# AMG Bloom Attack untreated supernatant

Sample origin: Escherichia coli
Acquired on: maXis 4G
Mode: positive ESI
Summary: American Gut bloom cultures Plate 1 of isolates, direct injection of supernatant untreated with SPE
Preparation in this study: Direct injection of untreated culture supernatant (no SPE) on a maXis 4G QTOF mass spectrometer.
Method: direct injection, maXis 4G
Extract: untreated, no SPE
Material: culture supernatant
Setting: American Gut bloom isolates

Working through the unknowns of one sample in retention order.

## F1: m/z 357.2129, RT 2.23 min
86.0960 1000 <C5H12N+>
129.1020 776 <C6H13N2O+>
84.0438 591 <C4H6NO+>
148.0603 572 <C5H10NO4+>
226.1205 478
339.2029 327 <C16H27N4O4+>
84.0805 321 <C5H10N+>
115.0855 281
130.0486 190
102.0544 182 <C4H8NO2+>
213.1484 151 <C12H21O3+>
228.1691 148
261.1454 135 <C11H21N2O5+>
227.1445 129
198.1242 127 <C9H16N3O2+>
342.2513 127
101.0713 103 <C4H9N2O+>
110.0714 96 <C5H8N3+>
197.1260 96
242.1510 89 <C11H20N3O3+>
183.1475 89
130.1053 84
294.1821 75 <C15H24N3O3+>
210.1570 69
325.2253 66
87.1004 61
340.2071 61
227.1227 60
181.1313 55
225.1250 55
322.1780 50 <C16H24N3O4+>
138.1280 49 <C9H16N+>
116.0713 49 <C5H10NO2+>
181.0989 48
101.1074 46 <C5H13N2+>
261.1785 44
-> Likely formula C16H28N4O5 ([M+H]+, ion C16H29N4O5+). (p = 0.86)

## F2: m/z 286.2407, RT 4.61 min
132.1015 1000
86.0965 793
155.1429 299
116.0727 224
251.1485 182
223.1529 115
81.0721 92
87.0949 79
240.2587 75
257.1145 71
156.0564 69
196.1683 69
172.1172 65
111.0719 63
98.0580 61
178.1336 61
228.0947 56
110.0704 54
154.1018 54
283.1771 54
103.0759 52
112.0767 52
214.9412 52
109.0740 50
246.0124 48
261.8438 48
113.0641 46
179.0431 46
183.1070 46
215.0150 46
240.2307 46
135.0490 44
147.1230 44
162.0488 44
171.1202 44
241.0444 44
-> Low-mass fragments fit 112.0767 C6H10NO+, 86.0965 C5H12N+. Formula: undetermined. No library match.

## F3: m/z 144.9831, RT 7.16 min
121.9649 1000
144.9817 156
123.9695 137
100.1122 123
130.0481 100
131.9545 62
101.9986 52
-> Ion formula probably C5H2N2NaS+. Some main peaks are unassigned, so the spectrum may be mixed.

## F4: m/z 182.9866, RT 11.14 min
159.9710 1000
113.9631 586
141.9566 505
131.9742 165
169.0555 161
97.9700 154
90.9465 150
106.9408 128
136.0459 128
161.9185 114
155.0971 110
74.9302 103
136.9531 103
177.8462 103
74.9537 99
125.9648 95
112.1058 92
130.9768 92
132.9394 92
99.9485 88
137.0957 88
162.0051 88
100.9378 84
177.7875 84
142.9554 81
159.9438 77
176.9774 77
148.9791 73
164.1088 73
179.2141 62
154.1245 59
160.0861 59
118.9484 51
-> Reads as inorganic or metal-containing ion. A better scan would help confirm this. (p = 0.71)
